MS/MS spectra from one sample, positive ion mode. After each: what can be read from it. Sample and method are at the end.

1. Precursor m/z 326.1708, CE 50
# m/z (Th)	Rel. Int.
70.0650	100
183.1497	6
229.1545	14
C15H24N3O5+; most likely C15H23N3O5 as [M+H]+. No structure assigned. The spectrum may be mixed. RT = 2.7 min.
Peak formulas, by exact mass: m/z 229.1545 C11H21N2O3+ (C4H3NO2 lost); m/z 183.1497 C10H19N2O+; m/z 70.0650 C4H8N+
Ranked candidates for C15H23N3O5 [M+H]+: CC(C)C(NC(=O)C1CCCN1C(=O)C1CCC(=O)N1)C(=O)O (in silico): 10%; something else: 90%

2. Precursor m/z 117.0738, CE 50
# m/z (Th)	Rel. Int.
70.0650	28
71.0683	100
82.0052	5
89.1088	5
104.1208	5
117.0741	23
Ion formula C5H10NO2+; adduct and structure open. What was isolated is the M+1 isotope of that ion. RT = 2.8 min

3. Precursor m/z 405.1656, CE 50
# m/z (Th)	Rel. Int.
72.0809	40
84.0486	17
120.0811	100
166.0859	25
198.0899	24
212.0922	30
Best ion formula, uncertain: C20H25N2O7+. RT = 2.8 min.
Peak formulas, by exact mass: m/z 212.0922 C10H14NO4+; m/z 166.0859 C9H12NO2+; m/z 120.0811 C8H10N+; m/z 72.0809 C4H10N+

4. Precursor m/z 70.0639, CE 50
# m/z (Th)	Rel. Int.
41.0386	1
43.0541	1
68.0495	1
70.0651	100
Best ion formula, uncertain: C4H8N+. RT = 2.8 min.
Peak formulas, by exact mass: m/z 70.0651 C4H8N+ (precursor); m/z 43.0541 C3H7+ (HCN lost); m/z 41.0386 C3H5+ (CH3N lost)

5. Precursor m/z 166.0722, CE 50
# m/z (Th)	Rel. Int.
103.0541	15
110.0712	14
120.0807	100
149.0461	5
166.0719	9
Best ion formula, uncertain: C6H8N5O+. Some main peaks are unassigned, so the spectrum may be mixed. The spectrum may be mixed. RT = 2.8 min

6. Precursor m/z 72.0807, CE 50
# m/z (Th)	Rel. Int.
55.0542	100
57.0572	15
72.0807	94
Ion formula C4H10N+; adduct and structure open. Possibly formed in the source. RT = 2.8 min.
Peak formulas, by exact mass: m/z 72.0807 C4H10N+ (precursor); m/z 55.0542 C4H7+ (NH3 lost)

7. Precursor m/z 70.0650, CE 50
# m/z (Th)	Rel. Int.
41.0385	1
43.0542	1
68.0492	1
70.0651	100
Ion formula C4H8N+; adduct and structure open. Possibly formed in the source. RT = 2.8 min.
Peak formulas, by exact mass: m/z 70.0651 C4H8N+ (precursor); m/z 43.0542 C3H7+ (HCN lost); m/z 41.0385 C3H5+ (CH3N lost)

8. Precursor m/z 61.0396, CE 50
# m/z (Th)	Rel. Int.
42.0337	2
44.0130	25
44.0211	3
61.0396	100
Likely Urea, NC(N)=O (CH4N2O, [M+H]+). RT = 2.8 min.
Peak formulas, by exact mass: m/z 61.0396 CH5N2O+ (precursor); m/z 44.0130 CH2NO+ (NH3 lost)
Ranked candidates for CH4N2O [M+H]+: Urea, NC(N)=O: 79%; something else: 21%

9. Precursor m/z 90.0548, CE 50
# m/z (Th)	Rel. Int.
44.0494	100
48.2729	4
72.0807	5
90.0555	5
Tentatively Alanine, CC(N)C(=O)O (C3H7NO2, [M+H]+). RT = 2.8 min.
Peak formulas, by exact mass: m/z 90.0555 C3H8NO2+ (precursor); m/z 44.0494 C2H6N+ (CH2O2 lost)
Ranked candidates for C3H7NO2 [M+H]+: Alanine, CC(N)C(=O)O: 51%; Sarcosine, CNCC(=O)O: 13%; something else: 36%

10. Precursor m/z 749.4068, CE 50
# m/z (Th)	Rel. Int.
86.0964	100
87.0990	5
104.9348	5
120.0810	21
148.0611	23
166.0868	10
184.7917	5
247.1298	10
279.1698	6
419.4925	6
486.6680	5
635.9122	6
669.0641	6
C36H57N6O11+; most likely C36H56N6O11 as [M+H]+. No structure assigned. RT = 2.8 min.
Peak formulas, by exact mass: m/z 279.1698 C15H23N2O3+; m/z 247.1298 C11H15N6O+; m/z 166.0868 C9H12NO2+; m/z 120.0810 C8H10N+; m/z 86.0964 C5H12N+

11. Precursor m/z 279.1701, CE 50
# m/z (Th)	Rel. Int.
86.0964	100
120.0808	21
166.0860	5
[M+H]+ of C15H22N2O3; a weak lead is H-Leu-Phe-OH, CC(C)CC(N)C(=O)NC(Cc1ccccc1)C(=O)O or something close to it. RT = 2.8 min.
Peak formulas, by exact mass: m/z 166.0860 C9H12NO2+; m/z 120.0808 C8H10N+; m/z 86.0964 C5H12N+
Ranked candidates for C15H22N2O3 [M+H]+: H-Leu-Phe-OH, CC(C)CC(N)C(=O)NC(Cc1ccccc1)C(=O)O: 53%; H-Ile-Phe, CCC(C)C(N)C(=O)NC(Cc1ccccc1)C(=O)O: 6%; something else: 41%

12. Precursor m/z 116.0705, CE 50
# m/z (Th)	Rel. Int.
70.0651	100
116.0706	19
Likely Proline, O=C(O)C1CCCN1 (C5H9NO2, [M+H]+). Likely class: Carboxylic acids and derivatives. This scan alone may not settle the call. RT = 2.9 min.
Peak formulas, by exact mass: m/z 116.0706 C5H10NO2+ (precursor); m/z 70.0651 C4H8N+ pyrrolinium (proline/pyrrolidine immonium)
Ranked candidates for C5H9NO2 [M+H]+: Proline, O=C(O)C1CCCN1: 84%; something else: 16%

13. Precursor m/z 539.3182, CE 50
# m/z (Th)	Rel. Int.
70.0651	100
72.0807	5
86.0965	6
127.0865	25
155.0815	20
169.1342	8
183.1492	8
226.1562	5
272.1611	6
[M+H]+ of C25H42N6O7; a weak lead is CCC(C)C(NC(=O)C1CCCN1C(=O)CN)C(=O)NCC(=O)N1CCCC1C(=O)NC(C(=O)O)C(C)C or something close to it. Likely class: Polypeptides. RT = 2.9 min.
Peak formulas, by exact mass: m/z 272.1611 C12H22N3O4+; m/z 183.1492 C10H19N2O+; m/z 169.1342 C9H17N2O+; m/z 155.0815 C7H11N2O2+; m/z 127.0865 C6H11N2O+; m/z 86.0965 C5H12N+; m/z 72.0807 C4H10N+; m/z 70.0651 C4H8N+
Ranked candidates for C25H42N6O7 [M+H]+: CCC(C)C(NC(=O)C1CCCN1C(=O)CN)C(=O)NCC(=O)N1CCCC1C(=O)NC(C(=O)O)C(C)C: 17%; CC(C)CC(NC(=O)C1CCCN1C(=O)CN)C(=O)NCC(=O)N1CCCC1C(=O)NC(C(=O)O)C(C)C (in silico): 5%; something else: 78%

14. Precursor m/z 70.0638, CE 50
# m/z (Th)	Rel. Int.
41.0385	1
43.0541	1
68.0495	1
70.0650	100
Best ion formula, uncertain: C4H8N+. RT = 2.9 min.
Peak formulas, by exact mass: m/z 70.0650 C4H8N+ (precursor); m/z 43.0541 C3H7+ (HCN lost); m/z 41.0385 C3H5+ (CH3N lost)

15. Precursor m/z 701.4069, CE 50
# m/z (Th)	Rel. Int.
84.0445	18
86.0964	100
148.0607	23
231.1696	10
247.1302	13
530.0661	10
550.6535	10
Best ion formula, uncertain: C32H57N6O11+. RT = 2.9 min.
Peak formulas, by exact mass: m/z 247.1302 C11H15N6O+; m/z 231.1696 C11H23N2O3+; m/z 86.0964 C5H12N+; m/z 84.0445 C4H6NO+

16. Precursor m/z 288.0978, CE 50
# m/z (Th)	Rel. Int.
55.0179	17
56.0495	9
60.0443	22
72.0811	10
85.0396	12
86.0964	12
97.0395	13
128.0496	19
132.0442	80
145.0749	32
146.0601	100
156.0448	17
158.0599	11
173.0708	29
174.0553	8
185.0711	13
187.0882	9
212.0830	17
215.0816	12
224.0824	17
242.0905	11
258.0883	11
C14H14N3O4+; most likely C14H13N3O4 as [M+H]+. No structure assigned. RT = 2.9 min.
Peak formulas, by exact mass: m/z 224.0824 C13H10N3O+ (CH2O2 + H2O lost); m/z 215.0816 C12H11N2O2+ (C2H3NO2 lost); m/z 185.0711 C11H9N2O+; m/z 174.0553 C10H8NO2+; m/z 173.0708 C10H9N2O+; m/z 158.0599 C10H8NO+; m/z 156.0448 C10H6NO+; m/z 146.0601 C9H8NO+; m/z 132.0442 C8H6NO+; m/z 128.0496 C9H6N+; m/z 97.0395 C4H5N2O+; m/z 85.0396 C3H5N2O+; m/z 60.0443 C2H6NO+; m/z 56.0495 C3H6N+; m/z 55.0179 C3H3O+

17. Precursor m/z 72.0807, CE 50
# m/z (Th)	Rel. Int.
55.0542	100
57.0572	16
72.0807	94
Ion formula C4H10N+; adduct and structure open. RT = 2.9 min.
Peak formulas, by exact mass: m/z 72.0807 C4H10N+ (precursor); m/z 55.0542 C4H7+ (NH3 lost)

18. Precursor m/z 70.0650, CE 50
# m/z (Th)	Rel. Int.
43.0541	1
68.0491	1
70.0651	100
Ion formula C4H8N+; adduct and structure open. Possibly formed in the source. RT = 2.9 min.
Peak formulas, by exact mass: m/z 70.0651 C4H8N+ (precursor); m/z 43.0541 C3H7+ (HCN lost)

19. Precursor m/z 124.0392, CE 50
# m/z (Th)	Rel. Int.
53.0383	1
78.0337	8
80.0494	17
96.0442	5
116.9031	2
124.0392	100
Likely nicotinic acid, O=C(O)c1cccnc1 (C6H5NO2, [M+H]+). Likely class: Pyridines and derivatives. RT = 2.9 min.
Peak formulas, by exact mass: m/z 124.0392 C6H6NO2+ (precursor); m/z 96.0442 C5H6NO+ (CO lost); m/z 80.0494 C5H6N+ (CO2 lost); m/z 78.0337 C5H4N+ (CH2O2 lost); m/z 53.0383 C4H5+ (C2HNO2 lost)
Ranked candidates for C6H5NO2 [M+H]+: nicotinic acid, O=C(O)c1cccnc1: 87%; something else: 13%

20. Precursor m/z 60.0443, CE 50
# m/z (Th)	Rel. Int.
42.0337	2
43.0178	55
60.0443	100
Ion formula C2H6NO+; adduct and structure open. Likely class: Carboximidic acids and derivatives. RT = 2.9 min.
Peak formulas, by exact mass: m/z 60.0443 C2H6NO+ (precursor); m/z 43.0178 C2H3O+ (NH3 lost); m/z 42.0337 C2H4N+ (H2O lost)

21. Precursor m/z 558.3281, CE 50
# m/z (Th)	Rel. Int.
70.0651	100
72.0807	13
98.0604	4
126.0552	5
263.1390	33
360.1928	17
[M+H]+ of C29H43N5O6; probably CC(C)C(N)C(=O)NC(C(=O)N1CCCC1C(=O)N1CCCC1C(=O)NC(Cc1ccccc1)C(=O)O)C(C)C or a near isomer. Likely class: Polypeptides. RT = 2.9 min.
Peak formulas, by exact mass: m/z 360.1928 C21H28O5+•; m/z 263.1390 C14H19N2O3+; m/z 126.0552 C6H8NO2+; m/z 98.0604 C5H8NO+; m/z 72.0807 C4H10N+; m/z 70.0651 C4H8N+
Ranked candidates for C29H43N5O6 [M+H]+: CC(C)C(N)C(=O)NC(C(=O)N1CCCC1C(=O)N1CCCC1C(=O)NC(Cc1ccccc1)C(=O)O)C(C)C: 78%; something else: 22%

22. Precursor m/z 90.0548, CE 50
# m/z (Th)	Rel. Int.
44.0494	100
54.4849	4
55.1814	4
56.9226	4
Tentatively Alanine, CC(N)C(=O)O (C3H7NO2, [M+H]+). Likely class: Carboxylic acids and derivatives. RT = 2.9 min.
Peak formulas, by exact mass: m/z 44.0494 C2H6N+ (CH2O2 lost)
Ranked candidates for C3H7NO2 [M+H]+: Alanine, CC(N)C(=O)O: 51%; Sarcosine, CNCC(=O)O: 13%; something else: 36%

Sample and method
MS platform: Thermo Orbitrap Exploris 240
Run type: pooled QC
Run details: material: Bacterial cells
Study: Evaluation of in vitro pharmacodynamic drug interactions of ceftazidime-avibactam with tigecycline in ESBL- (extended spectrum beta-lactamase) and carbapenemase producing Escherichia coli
